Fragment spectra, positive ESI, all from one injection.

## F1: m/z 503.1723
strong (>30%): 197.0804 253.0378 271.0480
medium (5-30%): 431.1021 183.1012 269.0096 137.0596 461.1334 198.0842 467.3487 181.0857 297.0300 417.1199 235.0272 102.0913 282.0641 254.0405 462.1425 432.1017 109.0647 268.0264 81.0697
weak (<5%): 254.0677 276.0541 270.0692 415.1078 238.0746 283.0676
Fragments with one fitting formula: 137.0596 C8H9O2+, 109.0647 C7H9O+, 102.0913 C5H12NO+, 81.0697 C6H9+. RT = 167 s

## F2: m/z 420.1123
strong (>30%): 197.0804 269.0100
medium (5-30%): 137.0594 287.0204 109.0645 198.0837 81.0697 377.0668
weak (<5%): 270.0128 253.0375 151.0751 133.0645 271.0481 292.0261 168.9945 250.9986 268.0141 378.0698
Fragments with one fitting formula: 137.0594 C8H9O2+, 109.0645 C7H9O+, 81.0697 C6H9+. RT = 162 s

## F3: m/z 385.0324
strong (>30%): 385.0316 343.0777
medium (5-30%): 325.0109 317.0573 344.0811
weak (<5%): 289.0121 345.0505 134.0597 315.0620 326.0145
Ion formula probably C14H16Cl2N2NaO5+. This ion alone may not settle the call. RT = 187 s

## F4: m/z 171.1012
strong (>30%): 107.0853 [C8H11+ loss of CH2O2 + H2O] 136.0278 148.9766 153.0906 [C9H13O2+ loss of H2O] 125.0958 [C8H13O+ loss of CH2O2] 89.0707 111.0438 [C6H7O2+ loss of C3H8O] 171.1007 [C9H15O3+ precursor] 125.0594 [C7H9O2+ loss of C2H6O] 127.0224 55.0544 [C4H7+] 72.0442 81.0697 [C6H9+ loss of C3H6O3] 111.0801 [C7H11O+ loss of C2H4O2] 109.0645 [C7H9O+ loss of C2H6O2] 130.9661 135.0801 [C9H11O+ loss of 2 H2O]
medium (5-30%): 153.0543 97.1009 [C7H13+ loss of C2H2O3] 79.0540 [C6H7+ loss of C3H8O3] 83.0853 [C6H11+ loss of C3H4O3] 148.0180 125.9607 97.0645 [C6H9O+ loss of C3H6O2] 93.0697 [C7H9+ loss of C2H6O3] 56.9649 67.0542 [C5H7+] 116.0121
Likely formula C9H14O3 ([M+H]+, ion C9H15O3+). Estimated probability 0.82. RT = 195 s

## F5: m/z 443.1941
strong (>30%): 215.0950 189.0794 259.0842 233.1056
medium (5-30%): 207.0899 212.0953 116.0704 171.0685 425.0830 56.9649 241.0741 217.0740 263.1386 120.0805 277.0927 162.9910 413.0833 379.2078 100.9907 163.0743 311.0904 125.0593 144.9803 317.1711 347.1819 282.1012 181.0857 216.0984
Probably not a sample metabolite as such: calcium adduct ion, CaC18H33N3O7+. Estimated probability 0.52. RT = 209 s

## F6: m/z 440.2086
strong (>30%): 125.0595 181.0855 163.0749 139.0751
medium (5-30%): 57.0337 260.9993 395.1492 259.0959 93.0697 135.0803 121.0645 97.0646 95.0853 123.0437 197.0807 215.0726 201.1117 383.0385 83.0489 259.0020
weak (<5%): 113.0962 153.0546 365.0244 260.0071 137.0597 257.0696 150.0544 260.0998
Tentative formulas, best first: C22H34NO6S+, score 0.70. Assuming C22H34NO6S+: peaks explained: 259.0959 C15H15O4+, 215.0726 C10H15O3S+, 201.1117 C10H17O4+, 197.0807 C10H13O4+, 181.0855 C10H13O3+, 163.0749 C10H11O2+, 153.0546 C8H9O3+, 139.0751 C8H11O2+, 135.0803 C9H11O+, 125.0595 C7H9O2+, 123.0437 C7H7O2+, 121.0645 C8H9O+, 113.0962 C7H13O+, 97.0646 C6H9O+, 95.0853 C7H11+, 93.0697 C7H9+, 83.0489 C5H7O+, 57.0337 C3H5O+. RT = 226 s

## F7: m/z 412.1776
strong (>30%): 125.0594 [C7H9O2+] 395.1509 [C20H27O6S+ loss of NH3] 181.0854 [C10H13O3+] 139.0750 [C8H11O2+] 163.0749 [C10H11O2+] 215.0731 [C10H15O3S+]
medium (5-30%): 396.1540 57.0336 [C3H5O+] 197.0627 [C10H13O2S+] 93.0696 [C7H9+] 121.0645 [C8H9O+] 135.0800 [C9H11O+]
weak (<5%): 126.0627 83.0490 182.0890 97.0646 111.0801 155.0520 216.0765 164.0781
Likely formula C20H26O6S ([M+NH4]+, ion C20H30NO6S+). Estimated probability 0.86. RT = 224 s

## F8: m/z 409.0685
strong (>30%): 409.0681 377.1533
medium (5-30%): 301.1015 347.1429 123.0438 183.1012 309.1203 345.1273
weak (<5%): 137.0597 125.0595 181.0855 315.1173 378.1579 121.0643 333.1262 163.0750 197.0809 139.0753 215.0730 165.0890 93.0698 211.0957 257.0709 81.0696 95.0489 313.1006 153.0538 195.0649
Fragments with one fitting formula: 139.0753 C8H11O2+, 137.0597 C8H9O2+, 125.0595 C7H9O2+, 123.0438 C7H7O2+, 121.0643 C8H9O+. RT = 219 s

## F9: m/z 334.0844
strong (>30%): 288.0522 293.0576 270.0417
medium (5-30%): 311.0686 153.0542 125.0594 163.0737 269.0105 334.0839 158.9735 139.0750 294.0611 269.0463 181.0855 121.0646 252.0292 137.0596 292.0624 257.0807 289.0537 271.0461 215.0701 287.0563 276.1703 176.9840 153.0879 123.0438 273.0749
Fragments with one fitting formula: 153.0542 C8H9O3+, 137.0596 C8H9O2+, 125.0594 C7H9O2+, 123.0438 C7H7O2+, 121.0646 C8H9O+. RT = 192 s

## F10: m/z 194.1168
strong (>30%): 137.0594 [C8H9O2+ loss of C3H7N] 109.0646 [C7H9O+ loss of C4H7NO] 81.0697 [C6H9+]
medium (5-30%): 133.0645 [C9H9O+ loss of C2H7NO] 151.0750 [C9H11O2+ loss of C2H5N] 105.0696 [C8H9+ loss of C3H7NO2] 179.0699
weak (<5%): 95.0853 [C7H11+ loss of C4H5NO2] 123.0801 [C8H11O+ loss of C3H5NO] 161.0593 79.0541 123.0437 119.0488 178.0856
Ion formula probably C11H16NO2+. Estimated probability 0.78. RT = 193 s

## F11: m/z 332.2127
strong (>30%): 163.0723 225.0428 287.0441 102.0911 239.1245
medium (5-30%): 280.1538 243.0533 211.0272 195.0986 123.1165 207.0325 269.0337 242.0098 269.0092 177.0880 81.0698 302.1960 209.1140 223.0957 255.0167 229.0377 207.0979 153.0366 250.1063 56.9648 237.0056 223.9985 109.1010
Fragments with one fitting formula: 123.1165 C9H15+, 109.1010 C8H13+, 102.0911 C5H12NO+, 81.0698 C6H9+. RT = 196 s

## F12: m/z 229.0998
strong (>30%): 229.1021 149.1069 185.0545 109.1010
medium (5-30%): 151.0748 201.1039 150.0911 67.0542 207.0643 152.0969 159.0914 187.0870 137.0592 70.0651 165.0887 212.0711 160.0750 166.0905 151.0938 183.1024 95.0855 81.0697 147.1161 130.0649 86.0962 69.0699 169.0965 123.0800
Losses from the precursor: CO to 201.1039. Fragments with one fitting formula: 169.0965 C8H13N2O2+, 150.0911 C9H12NO+, 149.1069 C9H13N2+, 147.1161 C11H15+, 123.0800 C8H11O+, 109.1010 C8H13+, 95.0855 C7H11+, 86.0962 C5H12N+, 81.0697 C6H9+, 70.0651 C4H8N+, 69.0699 C5H9+, 67.0542 C5H7+. RT = 187 s

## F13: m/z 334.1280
strong (>30%): 123.0438 [C7H7O2+] 293.0577 288.0523 270.0414
medium (5-30%): 57.0337 [C3H5O+] 125.0595 [C7H9O2+] 197.0805 [C10H13O4+] 311.0682 286.1068 [C16H16NO4+ loss of CH4O2] 163.0735 316.1174 [C17H18NO5+ loss of H2O] 153.0542 [C8H9O3+] 179.0699 [C10H11O3+] 120.0573 [C8H8O+•] 139.0751 [C8H11O2+] 181.0856 [C10H13O3+] 121.0648 [C8H9O+] 158.9736 271.0459 294.0616 289.0542 257.0802 [C15H13O4+ loss of C2H7NO2] 334.1273 [C17H20NO6+ precursor] 151.0737 252.0296 270.0131 298.1079 176.9842
Ion formula probably C17H20NO6+. Estimated probability 0.85. RT = 185 s

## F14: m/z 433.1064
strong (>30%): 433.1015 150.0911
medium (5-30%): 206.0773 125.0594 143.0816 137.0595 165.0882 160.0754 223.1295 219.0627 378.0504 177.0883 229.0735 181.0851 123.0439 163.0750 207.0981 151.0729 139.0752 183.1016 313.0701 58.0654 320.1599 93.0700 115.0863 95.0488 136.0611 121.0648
Fragments with one fitting formula: 150.0911 C9H12NO+, 143.0816 C6H11N2O2+, 139.0752 C8H11O2+, 137.0595 C8H9O2+, 136.0611 C5H6N5+, 125.0594 C7H9O2+, 123.0439 C7H7O2+, 121.0648 C8H9O+, 115.0863 C5H11N2O+, 95.0488 C6H7O+, 93.0700 C7H9+, 58.0654 C3H8N+. Often a marker: 136.0611 (protonated adenine); isomers are possible. RT = 224 s

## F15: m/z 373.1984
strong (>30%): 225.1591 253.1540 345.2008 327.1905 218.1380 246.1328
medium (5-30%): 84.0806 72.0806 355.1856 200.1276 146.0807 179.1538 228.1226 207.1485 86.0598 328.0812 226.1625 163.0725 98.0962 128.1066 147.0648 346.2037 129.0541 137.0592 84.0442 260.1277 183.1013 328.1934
Fragments with one fitting formula: 147.0648 C6H11O4+, 146.0807 C6H12NO3+, 129.0541 C6H9O3+, 128.1066 C7H14NO+, 98.0962 C6H12N+, 86.0598 C4H8NO+, 84.0806 C5H10N+, 84.0442 C4H6NO+, 72.0806 C4H10N+. Often a marker: 84.0806 (lysine or pipecolate immonium); isomers are possible. RT = 222 s

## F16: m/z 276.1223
strong (>30%): 276.1223 [C15H18NO4+ precursor] 258.1117 [C15H16NO3+ loss of H2O]
medium (5-30%): 95.0843 248.1274 [C14H18NO3+ loss of CO] 259.0596 231.0647 [C13H11O4+ loss of C2H7N] 230.1169 [C14H16NO2+ loss of CH2O2] 253.0378 81.0688 [C6H9+] 257.0798 271.0486 123.0802 [C8H11O+]
weak (<5%): 233.0800 [C13H13O4+ loss of C2H5N] 203.0698 [C12H11O3+ loss of C3H7NO] 134.0598 [C8H8NO+] 216.1017 [C13H14NO2+ loss of C2H4O2] 259.1151 151.0725 240.1012 [C15H14NO2+ loss of 2 H2O] 258.0838 121.0647 [C8H9O+] 110.0598 [C6H8NO+] 205.0852 [C12H13O3+ loss of C3H5NO] 93.0686 149.0596 [C9H9O2+] 188.0699 [C11H10NO2+ loss of C4H8O2] 202.1222 [C13H16NO+ loss of C2H2O3] 97.0645 [C6H9O+]
Likely formula C15H17NO4 ([M+H]+, ion C15H18NO4+). Estimated probability 0.82. RT = 178 s

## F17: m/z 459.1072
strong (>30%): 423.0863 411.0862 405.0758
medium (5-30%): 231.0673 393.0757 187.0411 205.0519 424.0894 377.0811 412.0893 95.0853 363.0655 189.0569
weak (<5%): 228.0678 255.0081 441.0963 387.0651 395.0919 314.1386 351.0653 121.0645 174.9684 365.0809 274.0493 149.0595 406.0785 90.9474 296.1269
Losses from the precursor: 2 H2O to 423.0863, 3 H2O to 405.0758. Fragments with one fitting formula: 95.0853 C7H11+. RT = 209 s

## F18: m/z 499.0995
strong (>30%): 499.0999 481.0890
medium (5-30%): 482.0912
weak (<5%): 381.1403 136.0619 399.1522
Losses from the precursor: H2O to 481.0890. Fragments with one fitting formula: 136.0619 C5H6N5+. RT = 185 s

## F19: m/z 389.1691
strong (>30%): 329.1486 [C18H21N2O4+ loss of C2H4O2] 260.1276 [C15H18NO3+]
medium (5-30%): 311.1382 [C18H19N2O3+ loss of C2H6O3] 330.1535 371.1588 [C20H23N2O5+ loss of H2O] 242.1171 [C15H16NO2+] 312.1201 146.0597 [C9H8NO+] 123.0438 [C7H7O2+] 261.1309
weak (<5%): 301.1539 [C17H21N2O3+ loss of C3H4O3] 286.1066 [C16H16NO4+] 183.1013 [C10H15O3+] 147.0677 283.1435 165.0905 60.0445 125.0593 161.0706 112.0391 135.0912 153.0543
Likely formula C20H24N2O6 ([M+H]+, ion C20H25N2O6+). Estimated probability 0.86. RT = 199 s

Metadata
Organism: Alternaria
Acquired on: Q Exactive
This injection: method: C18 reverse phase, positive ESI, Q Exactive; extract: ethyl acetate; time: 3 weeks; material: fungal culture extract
Study: Chemical and Genetic Fungal Diversity
Keywords: LCMS, ALTERNARIA
